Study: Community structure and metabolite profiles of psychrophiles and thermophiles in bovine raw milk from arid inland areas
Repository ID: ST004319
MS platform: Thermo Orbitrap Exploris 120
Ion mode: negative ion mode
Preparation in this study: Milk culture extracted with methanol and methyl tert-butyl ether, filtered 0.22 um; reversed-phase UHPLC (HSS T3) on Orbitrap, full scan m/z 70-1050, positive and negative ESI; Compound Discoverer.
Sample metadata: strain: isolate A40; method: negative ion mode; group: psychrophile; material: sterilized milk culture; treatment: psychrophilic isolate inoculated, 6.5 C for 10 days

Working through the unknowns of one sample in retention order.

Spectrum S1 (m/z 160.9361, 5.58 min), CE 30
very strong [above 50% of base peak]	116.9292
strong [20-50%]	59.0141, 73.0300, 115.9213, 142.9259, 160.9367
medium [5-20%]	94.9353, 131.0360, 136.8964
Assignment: Reads as inorganic or metal-containing ion. The spectrum may be mixed.

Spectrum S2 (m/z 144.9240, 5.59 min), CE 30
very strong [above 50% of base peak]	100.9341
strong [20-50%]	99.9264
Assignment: Reads as inorganic or metal-containing ion. This scan alone may not settle the call.

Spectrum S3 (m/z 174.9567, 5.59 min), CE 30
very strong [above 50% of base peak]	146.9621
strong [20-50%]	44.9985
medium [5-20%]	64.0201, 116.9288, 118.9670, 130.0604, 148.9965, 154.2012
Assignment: Reads as inorganic or metal-containing ion.

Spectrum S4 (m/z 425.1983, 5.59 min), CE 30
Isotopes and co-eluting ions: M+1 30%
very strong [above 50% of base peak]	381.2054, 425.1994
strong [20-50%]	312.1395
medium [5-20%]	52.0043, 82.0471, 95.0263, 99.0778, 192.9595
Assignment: Best ion formula, uncertain: C25H29O6-.

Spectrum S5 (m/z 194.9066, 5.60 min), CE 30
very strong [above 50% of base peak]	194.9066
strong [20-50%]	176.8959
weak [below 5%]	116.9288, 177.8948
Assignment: Reads as inorganic or metal-containing ion.

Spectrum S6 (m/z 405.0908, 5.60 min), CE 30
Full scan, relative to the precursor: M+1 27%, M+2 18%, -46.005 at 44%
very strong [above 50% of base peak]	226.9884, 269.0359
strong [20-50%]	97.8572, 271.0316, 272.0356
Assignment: Candidate ion formulas, none certain: C19H15F2N2O6- (score 0.50, explains 87%).

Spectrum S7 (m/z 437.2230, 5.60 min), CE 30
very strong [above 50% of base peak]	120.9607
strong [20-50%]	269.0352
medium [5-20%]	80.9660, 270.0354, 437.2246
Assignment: Candidate ion formulas, none certain: C20H37O8S- (score 0.14, explains 76%). The spectrum may be mixed.

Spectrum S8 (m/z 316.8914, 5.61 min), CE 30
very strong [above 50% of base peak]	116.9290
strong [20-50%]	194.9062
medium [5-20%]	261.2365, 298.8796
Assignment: Reads as inorganic or metal-containing ion.

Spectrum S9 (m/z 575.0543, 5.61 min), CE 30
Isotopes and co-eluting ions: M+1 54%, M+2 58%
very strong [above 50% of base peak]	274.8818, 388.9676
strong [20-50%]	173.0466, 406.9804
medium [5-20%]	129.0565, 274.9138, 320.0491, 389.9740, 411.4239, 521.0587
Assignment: Reads as inorganic or metal-containing ion.

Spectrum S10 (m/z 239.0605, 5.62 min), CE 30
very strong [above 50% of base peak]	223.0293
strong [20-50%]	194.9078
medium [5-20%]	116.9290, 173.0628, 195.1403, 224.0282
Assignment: Candidate ion formulas, none certain: C9H11N4O2S- (score 0.12, explains 47%).

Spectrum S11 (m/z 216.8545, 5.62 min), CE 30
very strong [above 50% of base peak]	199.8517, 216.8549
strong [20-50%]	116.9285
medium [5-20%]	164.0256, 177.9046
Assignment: Reads as inorganic or metal-containing ion.

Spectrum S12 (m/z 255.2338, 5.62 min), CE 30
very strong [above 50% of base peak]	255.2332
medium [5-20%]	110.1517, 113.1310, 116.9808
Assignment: Best ion formula, uncertain: C16H31O2-. The spectrum may be mixed.

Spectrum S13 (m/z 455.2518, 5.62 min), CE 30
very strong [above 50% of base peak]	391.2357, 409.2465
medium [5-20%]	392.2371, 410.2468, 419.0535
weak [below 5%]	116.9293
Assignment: Candidate ion formulas, none certain: C20H39O11- (score 0.73, explains 46%); C21H35N4O7- (score 0.17, explains 46%). Under C20H39O11-: assigned ions: 409.2465 C19H37O9-, 391.2357 C19H35O8-. Neutral losses: CH2O2 to 409.2465, CH2O2 + H2O to 391.2357. The spectrum may be mixed.

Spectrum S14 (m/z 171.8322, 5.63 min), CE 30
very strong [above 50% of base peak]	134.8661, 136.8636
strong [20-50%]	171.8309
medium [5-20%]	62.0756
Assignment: Reads as inorganic or metal-containing ion. This scan alone may not settle the call.

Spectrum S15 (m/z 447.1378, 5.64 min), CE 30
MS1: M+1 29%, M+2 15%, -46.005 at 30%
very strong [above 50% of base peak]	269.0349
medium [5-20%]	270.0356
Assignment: Candidate ion formulas, none certain: C25H20FN2O5- (score 0.42, explains 94%).

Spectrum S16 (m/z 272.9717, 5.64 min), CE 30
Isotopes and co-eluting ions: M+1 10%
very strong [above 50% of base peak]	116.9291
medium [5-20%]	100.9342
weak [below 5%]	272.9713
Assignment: Reads as inorganic or metal-containing ion.

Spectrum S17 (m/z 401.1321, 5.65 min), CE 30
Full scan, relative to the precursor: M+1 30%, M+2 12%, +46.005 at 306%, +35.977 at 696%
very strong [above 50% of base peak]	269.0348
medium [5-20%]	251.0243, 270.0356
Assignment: Candidate ion formulas, none certain: C17H26N2O5PS- (score 0.15, explains 90%).

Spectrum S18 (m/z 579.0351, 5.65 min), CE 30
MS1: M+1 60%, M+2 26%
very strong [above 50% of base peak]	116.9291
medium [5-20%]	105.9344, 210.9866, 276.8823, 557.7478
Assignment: Reads as inorganic or metal-containing ion.

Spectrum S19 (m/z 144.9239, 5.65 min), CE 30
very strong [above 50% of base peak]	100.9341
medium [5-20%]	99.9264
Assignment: Reads as inorganic or metal-containing ion. This scan alone may not settle the call.

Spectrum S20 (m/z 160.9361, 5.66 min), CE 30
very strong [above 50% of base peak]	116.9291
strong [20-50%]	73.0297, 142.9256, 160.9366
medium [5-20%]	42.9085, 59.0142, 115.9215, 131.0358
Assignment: Reads as inorganic or metal-containing ion. The spectrum may be mixed.

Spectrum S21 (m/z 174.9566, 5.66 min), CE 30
very strong [above 50% of base peak]	146.9620 [H5O5P2-]
strong [20-50%]	44.9984 [CHO2-]
medium [5-20%]	63.0523, 64.0487, 77.9623, 81.0839, 156.9465 [CH3O5P2-]
Assignment: CH5O6P2-; most likely CH6O6P2 as [M-H]-. No structure assigned. This scan alone may not settle the call.
Ranked candidates for CH6O6P2 [M-H]-: Medronic acid, O=P(O)(O)CP(=O)(O)O, p=39%; something else, p=61%

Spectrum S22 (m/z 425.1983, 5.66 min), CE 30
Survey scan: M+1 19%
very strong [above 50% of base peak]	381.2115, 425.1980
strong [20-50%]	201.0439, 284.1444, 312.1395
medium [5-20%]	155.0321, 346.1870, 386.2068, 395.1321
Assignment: Ion formula C25H29O6-; adduct and structure open. This scan alone may not settle the call.

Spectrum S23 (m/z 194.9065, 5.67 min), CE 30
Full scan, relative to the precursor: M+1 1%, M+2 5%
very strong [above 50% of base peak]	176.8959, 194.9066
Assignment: Reads as inorganic or metal-containing ion.

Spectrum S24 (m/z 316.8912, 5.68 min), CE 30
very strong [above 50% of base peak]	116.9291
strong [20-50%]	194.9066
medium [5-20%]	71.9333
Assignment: Reads as inorganic or metal-containing ion. This scan alone may not settle the call.

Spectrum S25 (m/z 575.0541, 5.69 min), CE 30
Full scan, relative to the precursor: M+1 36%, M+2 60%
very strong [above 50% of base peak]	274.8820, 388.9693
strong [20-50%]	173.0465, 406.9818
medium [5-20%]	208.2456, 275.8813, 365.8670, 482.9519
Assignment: Reads as inorganic or metal-containing ion.

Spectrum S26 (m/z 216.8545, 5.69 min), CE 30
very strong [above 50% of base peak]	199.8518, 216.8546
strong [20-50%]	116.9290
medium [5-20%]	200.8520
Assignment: Reads as inorganic or metal-containing ion.

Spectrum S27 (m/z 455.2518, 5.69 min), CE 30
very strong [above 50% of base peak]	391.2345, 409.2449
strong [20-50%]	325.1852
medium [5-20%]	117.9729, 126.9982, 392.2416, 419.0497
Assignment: Neutral losses: CH2O2 to 409.2449, CH2O2 + H2O to 391.2345. The spectrum may be mixed.

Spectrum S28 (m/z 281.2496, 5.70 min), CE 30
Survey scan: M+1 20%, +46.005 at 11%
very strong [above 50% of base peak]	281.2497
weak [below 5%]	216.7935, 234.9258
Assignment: Ion formula C18H33O2-; adduct and structure open. This scan alone may not settle the call.

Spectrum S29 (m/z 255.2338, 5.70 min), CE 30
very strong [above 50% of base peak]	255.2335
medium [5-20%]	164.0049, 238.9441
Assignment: Ion formula C16H31O2-; adduct and structure open. This scan alone may not settle the call. The spectrum may be mixed.
